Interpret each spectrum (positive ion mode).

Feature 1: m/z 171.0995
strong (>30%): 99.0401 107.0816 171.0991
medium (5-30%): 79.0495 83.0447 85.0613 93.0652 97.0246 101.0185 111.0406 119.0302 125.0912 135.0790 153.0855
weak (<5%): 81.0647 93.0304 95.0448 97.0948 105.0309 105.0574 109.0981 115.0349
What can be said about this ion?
Composition C9H15O3+; not identified further. This scan alone may not settle the call. It comes off at 3.4 min.

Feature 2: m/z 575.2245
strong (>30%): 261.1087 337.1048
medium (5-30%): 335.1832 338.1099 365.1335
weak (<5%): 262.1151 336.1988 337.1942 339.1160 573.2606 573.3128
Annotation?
Ion formula probably C31H36NaO9+. Estimated probability 0.60. It comes off at 3.3 min.

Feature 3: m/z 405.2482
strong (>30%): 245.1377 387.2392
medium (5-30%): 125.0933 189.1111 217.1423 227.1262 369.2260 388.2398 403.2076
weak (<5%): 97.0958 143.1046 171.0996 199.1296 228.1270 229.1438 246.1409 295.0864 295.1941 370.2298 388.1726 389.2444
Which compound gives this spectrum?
Ion formula probably C20H37O8+. It comes off at 3.4 min.
Peaks:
m/z 387.2392 C20H35O7+ (loss of H2O)
m/z 369.2260 C20H33O6+ (loss of 2 H2O)
m/z 245.1377 C12H21O5+ (loss of C8H16O3)
m/z 227.1262 C12H19O4+ (loss of C8H18O4)
m/z 217.1423 C11H21O4+ (loss of C9H16O4)
m/z 189.1111 C9H17O4+

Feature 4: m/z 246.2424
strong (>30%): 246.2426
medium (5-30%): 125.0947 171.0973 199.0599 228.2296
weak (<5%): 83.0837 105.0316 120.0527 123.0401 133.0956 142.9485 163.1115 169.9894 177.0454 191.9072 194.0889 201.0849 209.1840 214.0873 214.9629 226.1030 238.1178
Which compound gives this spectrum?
Ion formula probably C14H32NO2+. This scan alone may not settle the call. It comes off at 3.4 min.

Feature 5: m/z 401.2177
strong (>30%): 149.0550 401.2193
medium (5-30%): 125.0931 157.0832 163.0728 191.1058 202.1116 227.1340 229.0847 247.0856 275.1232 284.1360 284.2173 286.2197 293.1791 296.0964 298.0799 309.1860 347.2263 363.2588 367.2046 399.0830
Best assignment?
Ion formula probably C20H33O8+. Another ion of the same compound would help confirm this. Some main peaks are unassigned, so the spectrum may be mixed. It comes off at 3.3 min.

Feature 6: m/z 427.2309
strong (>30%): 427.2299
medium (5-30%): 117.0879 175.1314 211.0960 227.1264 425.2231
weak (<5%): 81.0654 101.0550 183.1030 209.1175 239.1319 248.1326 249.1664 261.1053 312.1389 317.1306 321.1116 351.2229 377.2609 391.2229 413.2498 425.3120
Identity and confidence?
Composition C20H36NaO8+; not identified further. Another ion of the same compound would help confirm this. It comes off at 3.4 min.

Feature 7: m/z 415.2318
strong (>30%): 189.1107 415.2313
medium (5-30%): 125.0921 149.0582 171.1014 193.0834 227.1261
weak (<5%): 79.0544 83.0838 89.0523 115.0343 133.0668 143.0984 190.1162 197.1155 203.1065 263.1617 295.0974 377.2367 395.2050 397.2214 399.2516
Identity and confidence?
Ion formula probably C21H35O8+. It comes off at 3.5 min.
Peaks:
m/z 415.2313 precursor
m/z 397.2214 C21H33O7+ (loss of H2O)
m/z 263.1617 C16H23O3+ (loss of C5H12O5)
m/z 227.1261 C12H19O4+ (loss of C9H16O4)
m/z 203.1065 C13H15O2+
m/z 197.1155 C11H17O3+
m/z 193.0834 C11H13O3+
m/z 189.1107 C9H17O4+
m/z 171.1014 C9H15O3+
m/z 149.0582 C9H9O2+
m/z 83.0838 C6H11+
m/z 79.0544 C6H7+

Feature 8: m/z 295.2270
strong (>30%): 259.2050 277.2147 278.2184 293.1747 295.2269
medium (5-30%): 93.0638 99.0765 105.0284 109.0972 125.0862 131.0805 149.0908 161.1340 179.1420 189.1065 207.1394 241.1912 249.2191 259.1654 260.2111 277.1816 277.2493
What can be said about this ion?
Composition C18H31O3+; not identified further. It comes off at 3.4 min.

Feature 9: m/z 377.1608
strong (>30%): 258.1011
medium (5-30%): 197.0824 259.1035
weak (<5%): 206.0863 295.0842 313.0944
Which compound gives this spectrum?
Ion formula probably C18H26NaO7+. Another ion of the same compound would help confirm this. Estimated probability 0.61. It comes off at 3.4 min.

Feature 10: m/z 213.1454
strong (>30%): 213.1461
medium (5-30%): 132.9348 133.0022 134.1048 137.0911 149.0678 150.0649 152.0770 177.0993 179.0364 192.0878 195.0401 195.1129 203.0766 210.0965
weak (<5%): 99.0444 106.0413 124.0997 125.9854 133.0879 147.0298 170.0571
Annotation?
Ion formula probably C10H22NaO3+. Another ion of the same compound would help confirm this. It comes off at 3.3 min.

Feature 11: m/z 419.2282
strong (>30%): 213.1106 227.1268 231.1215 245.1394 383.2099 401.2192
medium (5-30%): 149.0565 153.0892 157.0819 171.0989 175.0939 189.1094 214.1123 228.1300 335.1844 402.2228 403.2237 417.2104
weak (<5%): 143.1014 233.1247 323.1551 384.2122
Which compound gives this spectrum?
Ion formula probably C20H35O9+. It comes off at 3.4 min.
Peaks:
m/z 401.2192 C20H33O8+ (loss of H2O)
m/z 335.1844 C19H27O5+ (loss of CH8O4)
m/z 245.1394 C12H21O5+ (loss of C8H14O4)
m/z 231.1215 C11H19O5+ (loss of C9H16O4)
m/z 227.1268 C12H19O4+ (loss of C8H16O5)
m/z 213.1106 C11H17O4+
m/z 189.1094 C9H17O4+
m/z 175.0939 C8H15O4+
m/z 153.0892 C9H13O2+

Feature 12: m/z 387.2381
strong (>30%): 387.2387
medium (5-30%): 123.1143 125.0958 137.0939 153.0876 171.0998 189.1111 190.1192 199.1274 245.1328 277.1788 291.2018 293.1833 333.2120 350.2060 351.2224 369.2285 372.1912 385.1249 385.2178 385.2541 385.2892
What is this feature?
Composition C20H35O7+; not identified further. Another ion of the same compound would help confirm this. It comes off at 3.4 min.

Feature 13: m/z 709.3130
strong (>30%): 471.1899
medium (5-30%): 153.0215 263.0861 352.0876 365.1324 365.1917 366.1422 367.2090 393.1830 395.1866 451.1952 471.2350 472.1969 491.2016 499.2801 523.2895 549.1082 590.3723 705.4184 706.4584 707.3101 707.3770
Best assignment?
No formula scored well. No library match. It comes off at 3.5 min.

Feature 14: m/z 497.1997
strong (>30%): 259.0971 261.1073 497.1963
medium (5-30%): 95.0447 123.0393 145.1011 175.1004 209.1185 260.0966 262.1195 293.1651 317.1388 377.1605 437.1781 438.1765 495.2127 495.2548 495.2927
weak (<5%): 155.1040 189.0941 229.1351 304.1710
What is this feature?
Ion formula probably C22H34NaO11+. This scan alone may not settle the call. Estimated probability 0.73. It comes off at 3.5 min.
Peaks:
m/z 497.1963 precursor
m/z 377.1605 C20H25O7+ (loss of C2H9NaO4)
m/z 261.1073 C13H18NaO4+
m/z 259.0971 C15H15O4+
m/z 209.1185 C12H17O3+
m/z 155.1040 C7H16NaO2+
m/z 145.1011 C11H13+
m/z 95.0447 C4H8NaO+

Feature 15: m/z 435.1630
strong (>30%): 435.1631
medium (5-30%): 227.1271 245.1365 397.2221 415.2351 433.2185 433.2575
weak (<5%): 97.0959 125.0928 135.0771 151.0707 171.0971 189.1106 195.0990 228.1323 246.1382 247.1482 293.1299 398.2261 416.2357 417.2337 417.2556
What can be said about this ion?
Ion formula probably C20H28NaO9+. This scan alone may not settle the call. Estimated probability 0.75. It comes off at 3.5 min.
Peaks:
m/z 435.1631 precursor
m/z 247.1482 C19H19+ (loss of CH9NaO9)
m/z 227.1271 C12H19O4+
m/z 189.1106 C9H17O4+
m/z 171.0971 C7H16NaO3+
m/z 125.0928 C6H14NaO+

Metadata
Species: Homo sapiens
Instrument: maXis
Clinical group: healthy
Material: skin
Title: DrugMetabolism
Tags: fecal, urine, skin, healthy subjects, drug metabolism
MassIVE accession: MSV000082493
